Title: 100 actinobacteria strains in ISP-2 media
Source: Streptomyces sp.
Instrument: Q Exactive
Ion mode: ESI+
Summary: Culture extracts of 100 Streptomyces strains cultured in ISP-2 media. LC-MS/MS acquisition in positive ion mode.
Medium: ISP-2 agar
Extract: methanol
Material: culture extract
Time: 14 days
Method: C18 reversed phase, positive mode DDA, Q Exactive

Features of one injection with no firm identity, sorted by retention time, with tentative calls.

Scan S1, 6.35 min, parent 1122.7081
105.070 108 C8H9+
109.065 134 C7H9O+
114.092 248 C6H12NO+
131.086 173 C10H11+
132.102 397 C6H14NO2+
133.101 127 C10H13+
166.123 171 C10H16NO+
184.133 135 C10H18NO2+
202.144 999 C10H20NO3+
216.175 179 C15H22N+
252.196 366 C15H26NO2+
270.206 177 C15H28NO3+
368.244 192 C20H34NO5+
386.253 145 C20H36NO6+
562.374 189
580.384 182
598.396 277
776.509 138 C47H70NO8+
794.518 222 C47H72NO9+
812.528 136
1032.655 122 C64H90NO10+ (H10O5 lost)
1050.664 121 C64H92NO11+ (H8O4 lost)
Which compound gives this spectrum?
Tentatively Linearmycin A, CC(=CC=CC=CC=CCCC=CC(C)C(O)C(C)C(O)C=CC=CC=CC=CC=CCC(O)C(C)C(=O)CC(O)CC(O)CC(O)C=CCC(O)CC(O)CC(O)CC(O)C=CCC(O)C=CCC(O)CC(O)CCCN)C(=O)O or a related isomer (C64H101NO16, [M+H-H2O]+).
Structure candidates for C64H101NO16 [M+H-H2O]+, most likely first: Linearmycin A, CC(=CC=CC=CC=CCCC=CC(C)C(O)C(C)C(O)C=CC=CC=CC=CC=CCC(O)C(C)C(=O)CC(O)CC(O)CC(O)C=CCC(O)CC(O)CC(O)CC(O)C=CCC(O)C=CCC(O)CC(O)CCCN)C(=O)O, p=0.18; none of these, p=0.82

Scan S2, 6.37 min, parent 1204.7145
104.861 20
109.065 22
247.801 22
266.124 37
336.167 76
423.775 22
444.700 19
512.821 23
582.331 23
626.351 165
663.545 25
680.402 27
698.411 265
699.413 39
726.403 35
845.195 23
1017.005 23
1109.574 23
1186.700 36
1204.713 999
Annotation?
Mass differences fit H2O to 1186.700. Fragments with one fitting formula: 109.065 C7H9O+. Formula: undetermined. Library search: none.

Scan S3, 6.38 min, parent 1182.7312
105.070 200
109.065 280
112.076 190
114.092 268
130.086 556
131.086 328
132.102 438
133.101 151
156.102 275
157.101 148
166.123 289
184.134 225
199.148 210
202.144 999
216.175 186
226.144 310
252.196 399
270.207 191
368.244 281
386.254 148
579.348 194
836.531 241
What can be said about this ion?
Fragments with one fitting formula: 166.123 C10H16NO+, 157.101 C12H13+, 156.102 C8H14NO2+, 133.101 C10H13+, 132.102 C6H14NO2+, 131.086 C10H11+, 130.086 C6H12NO2+, 114.092 C6H12NO+, 112.076 C6H10NO+, 109.065 C7H9O+, 105.070 C8H9+. Formula: undetermined. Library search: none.

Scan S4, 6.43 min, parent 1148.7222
109.065 185 C7H9O+
114.092 240 C6H12NO+
131.086 187 C10H11+
132.102 459 C6H14NO2+
166.123 176 C10H16NO+
184.134 167 C10H18NO2+
202.144 999 C10H20NO3+
216.175 189 C15H22N+
252.196 372 C15H26NO2+
270.207 325 C15H28NO3+
350.233 104 C20H32NO4+
368.244 173 C20H34NO5+
386.255 151 C20H36NO6+
526.353 156
544.364 290
562.375 384
580.385 426
598.396 658
599.398 104
794.522 117
1076.686 156 C66H94NO11+ (H8O4 lost)
1094.694 103 C66H96NO12+ (3 H2O lost)
What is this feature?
Tentatively Linearmycin B, CC(=CC=CC=CC=CC=CCCC=CC(C)C(O)C(C)C(O)C=CC=CC=CC=CC=CCC(O)C(C)C(=O)CC(O)CC(O)CC(O)C=CCC(O)CC(O)CC(O)CC(O)C=CCC(O)C=CCC(O)CC(O)CCCN)C(=O)O or a related isomer (C66H103NO16, [M+H-H2O]+).
Structure candidates for C66H103NO16 [M+H-H2O]+, most likely first: Linearmycin B, CC(=CC=CC=CC=CC=CCCC=CC(C)C(O)C(C)C(O)C=CC=CC=CC=CC=CCC(O)C(C)C(=O)CC(O)CC(O)CC(O)C=CCC(O)CC(O)CC(O)CC(O)C=CCC(O)C=CCC(O)CC(O)CCCN)C(=O)O, p=0.28; none of these, p=0.72

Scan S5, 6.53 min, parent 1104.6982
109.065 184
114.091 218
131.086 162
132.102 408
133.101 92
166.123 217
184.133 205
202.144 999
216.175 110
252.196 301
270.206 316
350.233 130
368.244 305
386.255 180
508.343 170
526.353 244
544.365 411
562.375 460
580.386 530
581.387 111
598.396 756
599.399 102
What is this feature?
Fragments with one fitting formula: 166.123 C10H16NO+, 133.101 C10H13+, 132.102 C6H14NO2+, 131.086 C10H11+, 114.091 C6H12NO+, 109.065 C7H9O+. Formula: undetermined. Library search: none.

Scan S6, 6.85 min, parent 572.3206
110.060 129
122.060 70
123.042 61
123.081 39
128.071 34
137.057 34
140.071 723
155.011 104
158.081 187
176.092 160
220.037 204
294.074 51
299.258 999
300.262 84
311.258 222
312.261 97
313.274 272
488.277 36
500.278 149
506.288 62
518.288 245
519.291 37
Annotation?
Mass differences fit 3 H2O to 518.288. Fragments with one fitting formula: 158.081 C7H12NO3+, 140.071 C7H10NO2+, 122.060 C7H8NO+, 110.060 C6H8NO+. Formula: undetermined. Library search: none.

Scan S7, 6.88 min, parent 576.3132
155.011 141 C3H8O5P+
299.259 999 C18H35O3+
300.262 119
317.064 28
379.225 40
387.275 22
523.267 30
What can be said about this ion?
Tentative composition C24H51NO12P+. Another ion of the same compound would help confirm this.

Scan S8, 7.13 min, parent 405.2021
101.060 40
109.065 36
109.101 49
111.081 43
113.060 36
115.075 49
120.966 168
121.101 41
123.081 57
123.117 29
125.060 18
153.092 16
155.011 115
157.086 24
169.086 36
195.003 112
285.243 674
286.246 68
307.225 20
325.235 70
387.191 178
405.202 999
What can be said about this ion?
Tentative composition C17H35NaO7P+.
